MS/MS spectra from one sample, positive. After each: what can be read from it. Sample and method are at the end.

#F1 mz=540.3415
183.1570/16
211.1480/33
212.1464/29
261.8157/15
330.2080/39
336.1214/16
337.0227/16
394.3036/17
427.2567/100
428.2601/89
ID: Ion formula probably C26H46N5O7+. This scan alone may not settle the call. Retention time: 3.1 min.

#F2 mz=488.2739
195.0000/20
207.0077/12
231.1599/11 [C12H23O4+]
234.1484/10 [C14H20NO2+]
258.1063/12
325.2706/85 [C18H38NaO3+]
365.2652/15 [C20H38NaO4+]
427.2246/13
445.2303/100 [C20H39NaO7P+]
446.2317/19
ID: Probably LPE 17:1, C22H44NO7P, as [M+Na]+. Retention time: 6.4 min.

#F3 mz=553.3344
198.1201/4
211.1435/28 [C11H19N2O2+]
212.1469/6
227.1045/5 [C11H11N6+]
244.1291/100 [C10H18N3O4+]
245.1313/11
343.2003/5 [C20H27N2O3+]
ID: Likely formula C26H44N6O7 ([M+H]+, ion C26H45N6O7+). This scan alone may not settle the call. Retention time: 2.9 min.
Structure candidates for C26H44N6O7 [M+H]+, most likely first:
  CC(C)CC(N)C(=O)N1CCCC1C(=O)NC(C(=O)N1CCCC1C(=O)NC(CCC(N)=O)C(=O)O)C(C)C (43%)
  CCC(C)C(N)C(=O)N1CCCC1C(=O)NC(C(=O)N1CCCC1C(=O)NC(CCC(N)=O)C(=O)O)C(C)C (in silico) (5%)
  other (52%)

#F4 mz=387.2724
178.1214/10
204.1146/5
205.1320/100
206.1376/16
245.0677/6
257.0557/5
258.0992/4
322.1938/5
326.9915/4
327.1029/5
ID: Ion formula probably C20H36N4NaO2+. This scan alone may not settle the call. Retention time: 3.6 min.

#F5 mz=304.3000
212.2371/100 [C14H30N+]
213.2402/15
220.1705/4
302.2481/7
304.2993/53 [precursor]
ID: Composition C21H38N+; not identified further. Likely class: Benzene and substituted derivatives. This scan alone may not settle the call. Retention time: 6.5 min.

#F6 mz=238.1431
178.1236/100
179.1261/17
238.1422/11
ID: Composition C13H20NO3+; not identified further. This scan alone may not settle the call. Retention time: 4.9 min.

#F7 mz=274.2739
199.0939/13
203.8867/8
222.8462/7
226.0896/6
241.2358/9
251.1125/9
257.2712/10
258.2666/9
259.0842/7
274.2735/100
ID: Ion formula probably C16H36NO2+. Retention time: 5.4 min.

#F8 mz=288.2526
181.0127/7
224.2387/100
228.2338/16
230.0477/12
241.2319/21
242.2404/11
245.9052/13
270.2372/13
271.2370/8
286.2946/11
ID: Ion formula probably C16H34NO3+. Retention time: 5.3 min.

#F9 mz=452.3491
191.1420/22 [C13H19O+]
242.1235/11
269.9398/9
283.2812/11
286.8881/9
313.2751/13 [C22H35N+•]
331.9864/10
353.1568/10
353.2457/100 [C17H38O5P+]
354.2547/33
ID: Ion formula probably C23H51NO5P+. May be an in-source fragment. Retention time: 6.4 min.

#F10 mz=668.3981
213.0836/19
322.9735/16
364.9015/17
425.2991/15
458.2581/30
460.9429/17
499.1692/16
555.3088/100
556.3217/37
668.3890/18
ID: Ion formula probably C31H54N7O9+. This scan alone may not settle the call. Retention time: 3.0 min.

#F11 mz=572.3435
217.1325/29 [C13H17N2O+]
245.1281/22 [C14H17N2O2+]
279.1703/17 [C15H23N2O3+]
342.1778/9 [C14H24N5O5+]
343.1857/8 [C16H27N2O6+]
360.1940/11 [C21H28O5+•]
376.2228/23 [C20H30N3O4+]
377.2221/11 [C24H29N2O2+]
473.2764/100 [C25H37N4O5+]
474.2781/40
ID: Ion formula probably C30H46N5O6+. This scan alone may not settle the call. Retention time: 3.9 min.

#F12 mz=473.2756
196.1208/8
211.1469/14 [C16H19+]
263.1384/100 [C14H19N2O3+]
265.0325/11
324.9773/9
356.0040/9
360.1940/58
370.2733/9 [C24H36NO2+]
425.7411/10
438.6632/13
ID: Likely formula C25H36N4O5 ([M+H]+, ion C25H37N4O5+). Retention time: 3.5 min.

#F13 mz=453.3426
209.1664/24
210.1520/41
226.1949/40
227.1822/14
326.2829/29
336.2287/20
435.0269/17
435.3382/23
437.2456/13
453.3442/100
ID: Composition C24H45N4O4+; not identified further. This scan alone may not settle the call. Retention time: 3.3 min.

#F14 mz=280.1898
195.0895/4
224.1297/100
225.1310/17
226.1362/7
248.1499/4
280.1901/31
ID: Ion formula probably C16H26NO3+. This scan alone may not settle the call. Retention time: 6.5 min.

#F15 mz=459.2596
197.1215/8
205.1324/6 [C12H17N2O+]
215.1454/7
217.1336/7 [C13H17N2O+]
263.1402/100 [C17H17N3+•]
264.1459/18
360.1902/38 [C19H26N3O4+]
361.2015/8
399.7984/5
414.9668/5
ID: Ion formula probably C24H35N4O5+. Retention time: 3.2 min.

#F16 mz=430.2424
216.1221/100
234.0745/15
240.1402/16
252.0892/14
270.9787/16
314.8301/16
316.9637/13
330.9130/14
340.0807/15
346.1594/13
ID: Ion formula probably C21H36NO8+. This scan alone may not settle the call. Retention time: 3.3 min.

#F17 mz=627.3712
197.1296/44
217.1187/100
228.1717/38
268.1707/21
294.1794/22
310.2070/33 [C11H28N5O5+]
312.1926/81
318.1672/65
411.2618/72
528.3069/22 [C27H40N6O5+•]
ID: Ion formula probably C29H51N6O9+. Retention time: 2.8 min.
Structure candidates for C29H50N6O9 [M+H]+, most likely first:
  CCC(C)C(NC(=O)C1CCCN1C(=O)C(N)C(C)C)C(=O)NC(C(=O)N1CCCC1C(=O)NC(C(=O)O)C(C)O)C(C)O (38%)
  other (62%)

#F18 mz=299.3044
211.2081/5
216.9901/7
217.1167/6
219.8263/6
240.2312/25 [C15H30NO+]
268.2636/100 [C17H34NO+]
269.2653/21
270.2679/11
282.2804/17
299.3077/15 [precursor]
ID: Likely formula C18H38N2O ([M+H]+, ion C18H39N2O+). This scan alone may not settle the call. Retention time: 5.9 min.

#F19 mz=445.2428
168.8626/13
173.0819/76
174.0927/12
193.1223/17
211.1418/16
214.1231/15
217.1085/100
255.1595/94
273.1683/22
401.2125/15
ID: Composition C22H37O9+; not identified further. This ion alone may not settle the call. Retention time: 5.8 min.

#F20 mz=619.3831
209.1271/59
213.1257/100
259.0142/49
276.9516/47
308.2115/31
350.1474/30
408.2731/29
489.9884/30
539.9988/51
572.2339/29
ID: Ion formula probably C31H51N6O7+. This scan alone may not settle the call. Much of the strong signal is not assigned to this ion. Retention time: 3.3 min.

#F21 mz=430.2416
159.0721/16
211.1068/12
215.0242/10
216.1221/100 [C10H18NO4+]
224.1371/10
267.1107/10 [C13H17NO5+•]
340.0420/10
347.1307/11
370.1251/11
430.2353/13
ID: [M+H]+ of C21H35NO8; best candidate, uncertain: COC(=O)CCC(=O)OCCN1C(C)(C)CC(OC(=O)CCC(=O)OC)CC1(C)C. This scan alone may not settle the call. Retention time: 3.4 min.
Structure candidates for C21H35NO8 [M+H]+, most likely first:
  COC(=O)CCC(=O)OCCN1C(C)(C)CC(OC(=O)CCC(=O)OC)CC1(C)C (55%)
  other (45%)

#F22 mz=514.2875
242.9150/16
243.1291/17 [C6H19N4O6+]
256.1279/28 [C11H18N3O4+]
271.9447/16
274.9868/14
284.1242/100 [C12H18N3O5+]
301.0763/16 [C10H13N4O7+]
361.0135/15
415.2197/74
479.0347/17
ID: Ion formula probably C23H40N5O8+. This scan alone may not settle the call. Retention time: 2.8 min.

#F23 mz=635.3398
208.1038/14 [C5H14N5O4+]
217.1181/47 [C9H17N2O4+]
218.1233/23
268.1729/14
314.1689/100
358.1273/15 [C19H20NO6+]
395.0176/15
425.6671/16
521.1746/15
562.2285/14
ID: Likely formula C30H46N6O9 ([M+H]+, ion C30H47N6O9+). This scan alone may not settle the call. Retention time: 3.1 min.
Structure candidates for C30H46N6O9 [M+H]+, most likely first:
  CC(C)CC(NC(=O)C1CCCN1C(=O)C1CCC(=O)N1)C(=O)N1CCCC1C(=O)N1CCCC1C(=O)NC(C(=O)O)C(C)O (in silico) (11%)
  other (89%)

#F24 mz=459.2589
196.8596/12
197.1314/23 [C15H17+]
215.1436/21 [C15H19O+]
263.1397/100 [C14H19N2O3+]
283.0627/11
327.1179/10
335.2424/11 [C18H31N4O2+]
360.1913/43 [C19H26N3O4+]
360.2533/12 [C22H34NO3+]
441.1619/11
ID: Ion formula probably C24H35N4O5+. Retention time: 3.2 min.

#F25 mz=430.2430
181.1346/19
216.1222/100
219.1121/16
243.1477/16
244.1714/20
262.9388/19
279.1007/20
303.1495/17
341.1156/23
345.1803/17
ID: Composition C21H36NO8+; not identified further. This scan alone may not settle the call. Much of the strong signal is not assigned to this ion. Retention time: 3.3 min.

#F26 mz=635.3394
197.1267/12 [C8H15N5O+•]
217.1268/13
218.1210/24
241.1190/11
314.1707/100 [C14H24N3O5+]
343.1147/11
375.0054/12
407.4994/12
416.9620/13
468.0297/13
ID: Likely formula C30H46N6O9 ([M+H]+, ion C30H47N6O9+). This scan alone may not settle the call. Retention time: 3.0 min.
Structure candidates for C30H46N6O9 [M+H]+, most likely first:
  CC(C)CC(NC(=O)C1CCCN1C(=O)C1CCC(=O)N1)C(=O)N1CCCC1C(=O)N1CCCC1C(=O)NC(C(=O)O)C(C)O (in silico) (11%)
  other (89%)

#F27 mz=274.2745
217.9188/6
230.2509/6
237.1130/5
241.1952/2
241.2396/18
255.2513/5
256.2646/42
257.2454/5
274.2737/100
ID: Ion formula probably C16H36NO2+. This scan alone may not settle the call. Retention time: 5.4 min.

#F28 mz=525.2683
199.1038/5 [C4H15N4O5+]
234.0182/7
244.1317/100 [C13H16N4O+•]
245.1360/17
247.0502/6
278.9516/5
281.2198/7
314.1688/12
314.9832/6
348.1015/6
ID: Ion formula probably C23H37N6O8+. This scan alone may not settle the call. Retention time: 2.7 min.

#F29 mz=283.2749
212.0229/5
214.2149/11
220.9892/6
224.8513/5
240.2331/100 [C15H30NO+]
241.2473/9
254.2471/91 [C16H32NO+]
255.2541/19
255.3024/5
259.1257/6
ID: Likely formula C17H34N2O ([M+H]+, ion C17H35N2O+). This scan alone may not settle the call. Retention time: 5.4 min.

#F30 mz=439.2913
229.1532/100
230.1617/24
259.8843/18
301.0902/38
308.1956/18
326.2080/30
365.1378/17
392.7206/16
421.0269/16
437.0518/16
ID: Ion formula probably C22H39N4O5+. Retention time: 3.2 min.

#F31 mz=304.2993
192.1729/4
212.2377/100 [C14H30N+]
213.2407/15
220.1693/12
302.2488/24
304.2991/52 [precursor]
ID: Composition C21H38N+; not identified further. Likely class: Benzene and substituted derivatives. This scan alone may not settle the call. Retention time: 6.5 min.

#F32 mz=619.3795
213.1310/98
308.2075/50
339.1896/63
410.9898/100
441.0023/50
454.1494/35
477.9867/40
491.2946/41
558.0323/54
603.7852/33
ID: Ion formula probably C31H51N6O7+. This scan alone may not settle the call. Much of the strong signal is not assigned to this ion. Retention time: 3.3 min.

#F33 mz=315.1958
171.0782/17
187.1119/100 [C13H15O+]
188.1132/25
195.9660/9
199.1179/20
209.1335/9
213.1268/15 [C15H17O+]
214.1309/10
259.1806/12
268.2651/10
ID: [M+H]+ of C20H26O3; best candidate, uncertain: CC(C)c1ccc2c(c1)C(=O)CC1C(C)(C(=O)O)CCCC21C. Retention time: 6.3 min.
Structure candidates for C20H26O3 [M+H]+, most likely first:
  CC(C)c1ccc2c(c1)C(=O)CC1C(C)(C(=O)O)CCCC21C (57%)
  other (43%)

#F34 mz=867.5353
296.1962/14 [C15H26N3O3+]
376.2195/5 [C15H30N5O6+]
393.2495/4
395.2667/5
473.2761/100
474.2773/21
492.3172/13
572.3420/8
867.5301/6 [precursor]
ID: Likely formula C45H70N8O9 ([M+H]+, ion C45H71N8O9+). Retention time: 4.4 min.

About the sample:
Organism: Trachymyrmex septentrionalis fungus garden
Instrument: maXis
Extract: dichloromethane/methanol
Material: fungus garden
Method: C18 reversed phase, ESI, maXis Q-TOF
Data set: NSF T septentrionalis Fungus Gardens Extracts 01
